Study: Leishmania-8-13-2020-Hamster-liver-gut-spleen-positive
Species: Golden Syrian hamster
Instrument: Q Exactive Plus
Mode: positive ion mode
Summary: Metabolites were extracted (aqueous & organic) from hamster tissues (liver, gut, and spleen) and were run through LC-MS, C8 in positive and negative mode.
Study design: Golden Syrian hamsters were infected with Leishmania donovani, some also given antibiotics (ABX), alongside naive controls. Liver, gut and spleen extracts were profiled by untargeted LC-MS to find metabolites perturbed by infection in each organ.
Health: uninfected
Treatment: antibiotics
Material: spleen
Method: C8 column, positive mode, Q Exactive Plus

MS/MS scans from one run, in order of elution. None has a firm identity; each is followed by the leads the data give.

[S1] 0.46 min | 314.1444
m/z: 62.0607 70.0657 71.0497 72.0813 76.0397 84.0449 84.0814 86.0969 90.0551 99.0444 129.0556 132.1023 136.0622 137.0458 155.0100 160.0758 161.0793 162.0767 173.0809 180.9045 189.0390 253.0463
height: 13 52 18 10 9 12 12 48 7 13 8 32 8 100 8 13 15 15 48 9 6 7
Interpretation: By mass alone: 132.1023 C6H14NO2+, 129.0556 C6H9O3+, 99.0444 C5H7O2+, 90.0551 C3H8NO2+, 86.0969 C5H12N+, 84.0814 C5H10N+, 84.0449 C4H6NO+, 76.0397 C2H6NO2+, 72.0813 C4H10N+, 71.0497 C4H7O+, 70.0657 C4H8N+, 62.0607 C2H8NO+. Often a marker: 86.0969 (leucine or isoleucine immonium), 70.0657 (proline immonium); isomers are possible.

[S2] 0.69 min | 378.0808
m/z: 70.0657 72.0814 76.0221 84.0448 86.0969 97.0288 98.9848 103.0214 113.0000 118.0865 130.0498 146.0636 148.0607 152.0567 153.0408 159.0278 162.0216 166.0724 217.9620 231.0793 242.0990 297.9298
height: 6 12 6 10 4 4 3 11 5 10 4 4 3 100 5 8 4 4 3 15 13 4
ion: [C4H8N+] [C4H10N+] - [C4H6NO+] [C5H12N+] - - - [CH6O4P+] [C5H12NO2+] [C5H8NO3+] - - - - - - [C6H8N5O+] - - - -
Interpretation: Tentative composition C11H17N5O8P+.
Chance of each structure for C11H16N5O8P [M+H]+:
COP(=O)(O)OCC1OC(n2cnc3c(=O)[nH]c(N)nc32)C(O)C1O (0.05)
COC1C(O)C(COP(=O)(O)O)OC1n1cnc2c(=O)[nH]c(N)nc21 (0.04)
COC1C(COP(=O)(O)O)OC(n2cnc3c(=O)[nH]c(N)nc32)C1O (0.04)
COC1C(OP(=O)(O)O)C(CO)OC1n1cnc2c(=O)[nH]c(N)nc21 (0.03)
none of these (0.84)

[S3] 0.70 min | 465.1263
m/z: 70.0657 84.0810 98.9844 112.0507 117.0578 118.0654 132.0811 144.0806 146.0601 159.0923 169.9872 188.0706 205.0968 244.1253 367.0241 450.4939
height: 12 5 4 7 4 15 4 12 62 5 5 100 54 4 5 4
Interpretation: By mass alone: 159.0923 C10H11N2+, 144.0806 C10H10N+, 118.0654 C8H8N+, 112.0507 C4H6N3O+, 70.0657 C4H8N+.

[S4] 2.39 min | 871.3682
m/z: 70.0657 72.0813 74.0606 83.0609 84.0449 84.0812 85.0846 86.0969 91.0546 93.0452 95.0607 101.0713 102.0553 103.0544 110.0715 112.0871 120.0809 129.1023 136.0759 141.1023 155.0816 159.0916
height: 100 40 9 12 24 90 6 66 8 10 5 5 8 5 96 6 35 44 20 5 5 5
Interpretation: By mass alone: 159.0916 C10H11N2+, 120.0809 C8H10N+, 112.0871 C5H10N3+, 110.0715 C5H8N3+, 103.0544 C8H7+, 102.0553 C4H8NO2+, 95.0607 C5H7N2+, 93.0452 C5H5N2+, 91.0546 C7H7+, 86.0969 C5H12N+, 84.0812 C5H10N+, 84.0449 C4H6NO+, 83.0609 C4H7N2+, 74.0606 C3H8NO+, 72.0813 C4H10N+, 70.0657 C4H8N+. Often a marker: 120.0809 (phenylalanine immonium), 110.0715 (histidine immonium), 86.0969 (leucine or isoleucine immonium); isomers are possible.

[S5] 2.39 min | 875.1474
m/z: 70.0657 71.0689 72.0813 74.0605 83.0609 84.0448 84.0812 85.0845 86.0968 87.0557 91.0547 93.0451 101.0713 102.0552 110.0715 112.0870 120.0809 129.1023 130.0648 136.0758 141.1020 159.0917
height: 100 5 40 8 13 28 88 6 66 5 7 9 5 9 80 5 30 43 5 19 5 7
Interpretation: By mass alone: 159.0917 C10H11N2+, 120.0809 C8H10N+, 112.0870 C5H10N3+, 110.0715 C5H8N3+, 102.0552 C4H8NO2+, 101.0713 C4H9N2O+, 93.0451 C5H5N2+, 91.0547 C7H7+, 86.0968 C5H12N+, 84.0812 C5H10N+, 84.0448 C4H6NO+, 83.0609 C4H7N2+, 74.0605 C3H8NO+, 72.0813 C4H10N+, 70.0657 C4H8N+. Often a marker: 120.0809 (phenylalanine immonium), 110.0715 (histidine immonium), 86.0968 (leucine or isoleucine immonium); isomers are possible.

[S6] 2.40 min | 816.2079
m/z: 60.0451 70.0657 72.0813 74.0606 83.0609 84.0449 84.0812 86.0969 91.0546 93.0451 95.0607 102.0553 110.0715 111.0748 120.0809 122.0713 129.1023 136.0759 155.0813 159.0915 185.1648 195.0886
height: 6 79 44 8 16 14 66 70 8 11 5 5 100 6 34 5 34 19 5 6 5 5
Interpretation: By mass alone: 159.0915 C10H11N2+, 122.0713 C6H8N3+, 120.0809 C8H10N+, 110.0715 C5H8N3+, 102.0553 C4H8NO2+, 93.0451 C5H5N2+, 91.0546 C7H7+, 86.0969 C5H12N+, 84.0812 C5H10N+, 84.0449 C4H6NO+, 83.0609 C4H7N2+, 74.0606 C3H8NO+, 72.0813 C4H10N+, 70.0657 C4H8N+, 60.0451 C2H6NO+. Often a marker: 120.0809 (phenylalanine immonium), 110.0715 (histidine immonium), 86.0969 (leucine or isoleucine immonium); isomers are possible.

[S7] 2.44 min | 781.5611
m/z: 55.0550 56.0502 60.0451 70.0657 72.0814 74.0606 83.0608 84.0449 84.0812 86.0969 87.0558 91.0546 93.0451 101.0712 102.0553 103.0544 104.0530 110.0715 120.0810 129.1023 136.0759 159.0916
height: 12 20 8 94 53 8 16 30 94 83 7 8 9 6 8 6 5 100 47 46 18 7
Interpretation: By mass alone: 159.0916 C10H11N2+, 120.0810 C8H10N+, 110.0715 C5H8N3+, 103.0544 C8H7+, 102.0553 C4H8NO2+, 101.0712 C4H9N2O+, 93.0451 C5H5N2+, 91.0546 C7H7+, 87.0558 C3H7N2O+, 86.0969 C5H12N+, 84.0812 C5H10N+, 84.0449 C4H6NO+, 83.0608 C4H7N2+, 74.0606 C3H8NO+, 72.0814 C4H10N+, 70.0657 C4H8N+, 60.0451 C2H6NO+, 56.0502 C3H6N+, 55.0550 C4H7+. Often a marker: 120.0810 (phenylalanine immonium), 110.0715 (histidine immonium), 86.0969 (leucine or isoleucine immonium); isomers are possible.

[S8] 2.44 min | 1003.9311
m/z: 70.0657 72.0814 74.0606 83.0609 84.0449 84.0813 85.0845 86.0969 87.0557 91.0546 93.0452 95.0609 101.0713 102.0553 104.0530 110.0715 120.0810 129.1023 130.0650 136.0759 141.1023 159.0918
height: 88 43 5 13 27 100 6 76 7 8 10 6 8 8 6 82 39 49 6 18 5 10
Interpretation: By mass alone: 159.0918 C10H11N2+, 130.0650 C9H8N+, 120.0810 C8H10N+, 110.0715 C5H8N3+, 102.0553 C4H8NO2+, 101.0713 C4H9N2O+, 95.0609 C5H7N2+, 93.0452 C5H5N2+, 91.0546 C7H7+, 87.0557 C3H7N2O+, 86.0969 C5H12N+, 84.0813 C5H10N+, 84.0449 C4H6NO+, 83.0609 C4H7N2+, 74.0606 C3H8NO+, 72.0814 C4H10N+, 70.0657 C4H8N+. Often a marker: 120.0810 (phenylalanine immonium), 110.0715 (histidine immonium), 86.0969 (leucine or isoleucine immonium); isomers are possible.

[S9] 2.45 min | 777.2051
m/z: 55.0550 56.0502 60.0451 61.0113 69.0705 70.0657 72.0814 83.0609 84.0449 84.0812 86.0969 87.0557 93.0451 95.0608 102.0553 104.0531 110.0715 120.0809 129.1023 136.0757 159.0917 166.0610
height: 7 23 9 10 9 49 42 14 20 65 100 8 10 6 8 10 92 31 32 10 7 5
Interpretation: By mass alone: 159.0917 C10H11N2+, 120.0809 C8H10N+, 110.0715 C5H8N3+, 102.0553 C4H8NO2+, 95.0608 C5H7N2+, 93.0451 C5H5N2+, 87.0557 C3H7N2O+, 86.0969 C5H12N+, 84.0812 C5H10N+, 84.0449 C4H6NO+, 83.0609 C4H7N2+, 72.0814 C4H10N+, 70.0657 C4H8N+, 69.0705 C5H9+, 60.0451 C2H6NO+, 56.0502 C3H6N+, 55.0550 C4H7+. Often a marker: 120.0809 (phenylalanine immonium), 110.0715 (histidine immonium), 86.0969 (leucine or isoleucine immonium); isomers are possible.

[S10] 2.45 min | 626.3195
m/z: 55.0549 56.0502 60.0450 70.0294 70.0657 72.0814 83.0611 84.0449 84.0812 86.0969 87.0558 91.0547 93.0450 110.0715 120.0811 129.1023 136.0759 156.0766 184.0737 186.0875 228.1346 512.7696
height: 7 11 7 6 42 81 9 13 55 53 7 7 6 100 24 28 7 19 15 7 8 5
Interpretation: By mass alone: 156.0766 C6H10N3O2+, 120.0811 C8H10N+, 110.0715 C5H8N3+, 93.0450 C5H5N2+, 91.0547 C7H7+, 87.0558 C3H7N2O+, 86.0969 C5H12N+, 84.0812 C5H10N+, 84.0449 C4H6NO+, 83.0611 C4H7N2+, 72.0814 C4H10N+, 70.0657 C4H8N+, 70.0294 C3H4NO+, 60.0450 C2H6NO+, 56.0502 C3H6N+, 55.0549 C4H7+. Often a marker: 120.0811 (phenylalanine immonium), 110.0715 (histidine immonium), 84.0812 (lysine or pipecolate immonium); isomers are possible.

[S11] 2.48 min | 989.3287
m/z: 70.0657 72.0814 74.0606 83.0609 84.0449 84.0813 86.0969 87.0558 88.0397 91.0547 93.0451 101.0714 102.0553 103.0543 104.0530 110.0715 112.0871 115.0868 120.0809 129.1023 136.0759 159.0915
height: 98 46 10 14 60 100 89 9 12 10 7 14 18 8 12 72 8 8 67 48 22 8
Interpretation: By mass alone: 159.0915 C10H11N2+, 120.0809 C8H10N+, 115.0868 C5H11N2O+, 112.0871 C5H10N3+, 110.0715 C5H8N3+, 103.0543 C8H7+, 102.0553 C4H8NO2+, 101.0714 C4H9N2O+, 93.0451 C5H5N2+, 91.0547 C7H7+, 88.0397 C3H6NO2+, 87.0558 C3H7N2O+, 86.0969 C5H12N+, 84.0813 C5H10N+, 84.0449 C4H6NO+, 83.0609 C4H7N2+, 74.0606 C3H8NO+, 72.0814 C4H10N+, 70.0657 C4H8N+. Often a marker: 120.0809 (phenylalanine immonium), 110.0715 (histidine immonium), 86.0969 (leucine or isoleucine immonium); isomers are possible.

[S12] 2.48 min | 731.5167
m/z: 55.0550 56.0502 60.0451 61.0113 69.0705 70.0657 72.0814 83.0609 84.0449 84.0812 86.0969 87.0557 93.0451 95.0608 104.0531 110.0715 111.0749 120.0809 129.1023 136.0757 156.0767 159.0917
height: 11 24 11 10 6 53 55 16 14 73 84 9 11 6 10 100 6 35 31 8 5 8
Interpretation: By mass alone: 159.0917 C10H11N2+, 156.0767 C6H10N3O2+, 120.0809 C8H10N+, 110.0715 C5H8N3+, 95.0608 C5H7N2+, 93.0451 C5H5N2+, 87.0557 C3H7N2O+, 86.0969 C5H12N+, 84.0812 C5H10N+, 84.0449 C4H6NO+, 83.0609 C4H7N2+, 72.0814 C4H10N+, 70.0657 C4H8N+, 69.0705 C5H9+, 60.0451 C2H6NO+, 56.0502 C3H6N+, 55.0550 C4H7+. Often a marker: 120.0809 (phenylalanine immonium), 110.0715 (histidine immonium), 86.0969 (leucine or isoleucine immonium); isomers are possible.

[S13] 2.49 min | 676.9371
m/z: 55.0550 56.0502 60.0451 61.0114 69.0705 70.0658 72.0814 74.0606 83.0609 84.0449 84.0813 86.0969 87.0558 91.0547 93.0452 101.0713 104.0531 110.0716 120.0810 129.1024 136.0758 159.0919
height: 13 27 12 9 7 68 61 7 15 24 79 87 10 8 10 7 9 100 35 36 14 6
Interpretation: By mass alone: 159.0919 C10H11N2+, 120.0810 C8H10N+, 101.0713 C4H9N2O+, 93.0452 C5H5N2+, 91.0547 C7H7+, 87.0558 C3H7N2O+, 86.0969 C5H12N+, 84.0813 C5H10N+, 84.0449 C4H6NO+, 83.0609 C4H7N2+, 74.0606 C3H8NO+, 72.0814 C4H10N+, 70.0658 C4H8N+, 69.0705 C5H9+, 60.0451 C2H6NO+, 56.0502 C3H6N+, 55.0550 C4H7+. Often a marker: 120.0810 (phenylalanine immonium), 86.0969 (leucine or isoleucine immonium), 84.0813 (lysine or pipecolate immonium); isomers are possible.

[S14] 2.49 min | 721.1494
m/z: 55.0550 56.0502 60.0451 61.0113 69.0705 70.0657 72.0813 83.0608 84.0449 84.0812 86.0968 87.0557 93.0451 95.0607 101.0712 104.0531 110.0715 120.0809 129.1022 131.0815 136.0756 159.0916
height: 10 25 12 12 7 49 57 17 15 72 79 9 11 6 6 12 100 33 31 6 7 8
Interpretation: By mass alone: 159.0916 C10H11N2+, 131.0815 C5H11N2O2+, 120.0809 C8H10N+, 110.0715 C5H8N3+, 101.0712 C4H9N2O+, 95.0607 C5H7N2+, 93.0451 C5H5N2+, 87.0557 C3H7N2O+, 86.0968 C5H12N+, 84.0812 C5H10N+, 84.0449 C4H6NO+, 83.0608 C4H7N2+, 72.0813 C4H10N+, 70.0657 C4H8N+, 69.0705 C5H9+, 60.0451 C2H6NO+, 56.0502 C3H6N+, 55.0550 C4H7+. Often a marker: 120.0809 (phenylalanine immonium), 110.0715 (histidine immonium), 86.0968 (leucine or isoleucine immonium); isomers are possible.

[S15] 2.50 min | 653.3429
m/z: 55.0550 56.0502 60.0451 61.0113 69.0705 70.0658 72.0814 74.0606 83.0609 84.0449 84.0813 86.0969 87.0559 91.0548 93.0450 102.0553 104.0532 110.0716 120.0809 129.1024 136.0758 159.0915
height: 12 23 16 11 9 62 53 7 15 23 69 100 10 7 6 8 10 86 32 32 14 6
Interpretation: By mass alone: 159.0915 C10H11N2+, 120.0809 C8H10N+, 102.0553 C4H8NO2+, 93.0450 C5H5N2+, 91.0548 C7H7+, 87.0559 C3H7N2O+, 86.0969 C5H12N+, 84.0813 C5H10N+, 84.0449 C4H6NO+, 83.0609 C4H7N2+, 74.0606 C3H8NO+, 72.0814 C4H10N+, 70.0658 C4H8N+, 69.0705 C5H9+, 60.0451 C2H6NO+, 56.0502 C3H6N+, 55.0550 C4H7+. Often a marker: 120.0809 (phenylalanine immonium), 86.0969 (leucine or isoleucine immonium), 84.0813 (lysine or pipecolate immonium); isomers are possible.

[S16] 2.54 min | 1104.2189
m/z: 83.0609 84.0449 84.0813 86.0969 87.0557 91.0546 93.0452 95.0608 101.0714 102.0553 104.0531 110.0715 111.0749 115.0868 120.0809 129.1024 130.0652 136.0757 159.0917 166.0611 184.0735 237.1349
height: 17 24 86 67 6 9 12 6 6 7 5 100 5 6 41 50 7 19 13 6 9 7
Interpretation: By mass alone: 159.0917 C10H11N2+, 130.0652 C9H8N+, 120.0809 C8H10N+, 115.0868 C5H11N2O+, 110.0715 C5H8N3+, 102.0553 C4H8NO2+, 101.0714 C4H9N2O+, 95.0608 C5H7N2+, 93.0452 C5H5N2+, 91.0546 C7H7+, 87.0557 C3H7N2O+, 86.0969 C5H12N+, 84.0813 C5H10N+, 84.0449 C4H6NO+, 83.0609 C4H7N2+. Often a marker: 120.0809 (phenylalanine immonium), 110.0715 (histidine immonium), 84.0813 (lysine or pipecolate immonium); isomers are possible.

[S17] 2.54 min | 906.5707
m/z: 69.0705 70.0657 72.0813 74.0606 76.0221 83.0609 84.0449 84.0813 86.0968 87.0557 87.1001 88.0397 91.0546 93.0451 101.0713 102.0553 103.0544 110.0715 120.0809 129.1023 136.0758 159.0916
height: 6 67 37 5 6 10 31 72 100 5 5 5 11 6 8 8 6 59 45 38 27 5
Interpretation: By mass alone: 159.0916 C10H11N2+, 120.0809 C8H10N+, 110.0715 C5H8N3+, 103.0544 C8H7+, 102.0553 C4H8NO2+, 101.0713 C4H9N2O+, 93.0451 C5H5N2+, 91.0546 C7H7+, 88.0397 C3H6NO2+, 86.0968 C5H12N+, 84.0813 C5H10N+, 84.0449 C4H6NO+, 83.0609 C4H7N2+, 74.0606 C3H8NO+, 72.0813 C4H10N+, 70.0657 C4H8N+, 69.0705 C5H9+. Often a marker: 120.0809 (phenylalanine immonium), 110.0715 (histidine immonium), 86.0968 (leucine or isoleucine immonium); isomers are possible.

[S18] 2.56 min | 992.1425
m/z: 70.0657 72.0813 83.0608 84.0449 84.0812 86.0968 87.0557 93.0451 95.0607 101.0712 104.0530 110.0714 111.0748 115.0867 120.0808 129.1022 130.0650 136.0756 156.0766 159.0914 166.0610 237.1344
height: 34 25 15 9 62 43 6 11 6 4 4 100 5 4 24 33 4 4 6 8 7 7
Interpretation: By mass alone: 159.0914 C10H11N2+, 156.0766 C6H10N3O2+, 120.0808 C8H10N+, 110.0714 C5H8N3+, 95.0607 C5H7N2+, 93.0451 C5H5N2+, 87.0557 C3H7N2O+, 86.0968 C5H12N+, 84.0812 C5H10N+, 84.0449 C4H6NO+, 83.0608 C4H7N2+, 72.0813 C4H10N+, 70.0657 C4H8N+. Often a marker: 120.0808 (phenylalanine immonium), 110.0714 (histidine immonium), 86.0968 (leucine or isoleucine immonium); isomers are possible.

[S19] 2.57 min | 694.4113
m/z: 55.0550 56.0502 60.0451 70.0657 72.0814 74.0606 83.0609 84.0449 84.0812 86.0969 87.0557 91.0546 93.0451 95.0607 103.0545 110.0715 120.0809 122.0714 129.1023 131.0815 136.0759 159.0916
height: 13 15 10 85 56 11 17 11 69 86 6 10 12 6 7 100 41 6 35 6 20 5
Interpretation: By mass alone: 159.0916 C10H11N2+, 131.0815 C5H11N2O2+, 122.0714 C6H8N3+, 120.0809 C8H10N+, 110.0715 C5H8N3+, 103.0545 C8H7+, 95.0607 C5H7N2+, 93.0451 C5H5N2+, 91.0546 C7H7+, 87.0557 C3H7N2O+, 86.0969 C5H12N+, 84.0812 C5H10N+, 84.0449 C4H6NO+, 83.0609 C4H7N2+, 74.0606 C3H8NO+, 72.0814 C4H10N+, 70.0657 C4H8N+, 60.0451 C2H6NO+, 56.0502 C3H6N+, 55.0550 C4H7+. Often a marker: 120.0809 (phenylalanine immonium), 110.0715 (histidine immonium), 86.0969 (leucine or isoleucine immonium); isomers are possible.

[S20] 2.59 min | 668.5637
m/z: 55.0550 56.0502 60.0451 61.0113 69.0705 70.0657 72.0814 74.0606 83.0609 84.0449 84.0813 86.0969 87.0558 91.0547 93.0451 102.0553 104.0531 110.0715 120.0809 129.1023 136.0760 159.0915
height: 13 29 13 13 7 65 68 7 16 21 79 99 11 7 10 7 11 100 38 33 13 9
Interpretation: By mass alone: 159.0915 C10H11N2+, 120.0809 C8H10N+, 110.0715 C5H8N3+, 102.0553 C4H8NO2+, 93.0451 C5H5N2+, 91.0547 C7H7+, 87.0558 C3H7N2O+, 86.0969 C5H12N+, 84.0813 C5H10N+, 84.0449 C4H6NO+, 83.0609 C4H7N2+, 74.0606 C3H8NO+, 72.0814 C4H10N+, 70.0657 C4H8N+, 69.0705 C5H9+, 60.0451 C2H6NO+, 56.0502 C3H6N+, 55.0550 C4H7+. Often a marker: 120.0809 (phenylalanine immonium), 110.0715 (histidine immonium), 84.0813 (lysine or pipecolate immonium); isomers are possible.

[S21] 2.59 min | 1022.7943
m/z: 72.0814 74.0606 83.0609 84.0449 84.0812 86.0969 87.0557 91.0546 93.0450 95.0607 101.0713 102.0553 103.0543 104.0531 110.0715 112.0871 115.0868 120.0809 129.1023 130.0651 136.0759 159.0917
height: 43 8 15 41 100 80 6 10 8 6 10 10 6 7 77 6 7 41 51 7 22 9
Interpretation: By mass alone: 159.0917 C10H11N2+, 130.0651 C9H8N+, 120.0809 C8H10N+, 115.0868 C5H11N2O+, 112.0871 C5H10N3+, 110.0715 C5H8N3+, 103.0543 C8H7+, 102.0553 C4H8NO2+, 101.0713 C4H9N2O+, 95.0607 C5H7N2+, 93.0450 C5H5N2+, 91.0546 C7H7+, 87.0557 C3H7N2O+, 86.0969 C5H12N+, 84.0812 C5H10N+, 84.0449 C4H6NO+, 83.0609 C4H7N2+, 74.0606 C3H8NO+, 72.0814 C4H10N+. Often a marker: 120.0809 (phenylalanine immonium), 110.0715 (histidine immonium), 84.0812 (lysine or pipecolate immonium); isomers are possible.

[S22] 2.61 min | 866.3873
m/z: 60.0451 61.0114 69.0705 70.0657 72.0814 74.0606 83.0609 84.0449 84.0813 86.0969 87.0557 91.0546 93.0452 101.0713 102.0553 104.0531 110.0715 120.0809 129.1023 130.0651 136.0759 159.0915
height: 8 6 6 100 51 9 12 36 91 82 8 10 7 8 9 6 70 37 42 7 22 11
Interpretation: By mass alone: 159.0915 C10H11N2+, 130.0651 C9H8N+, 120.0809 C8H10N+, 110.0715 C5H8N3+, 102.0553 C4H8NO2+, 101.0713 C4H9N2O+, 93.0452 C5H5N2+, 91.0546 C7H7+, 87.0557 C3H7N2O+, 86.0969 C5H12N+, 84.0813 C5H10N+, 84.0449 C4H6NO+, 83.0609 C4H7N2+, 74.0606 C3H8NO+, 72.0814 C4H10N+, 70.0657 C4H8N+, 69.0705 C5H9+, 60.0451 C2H6NO+. Often a marker: 120.0809 (phenylalanine immonium), 110.0715 (histidine immonium), 84.0813 (lysine or pipecolate immonium); isomers are possible.
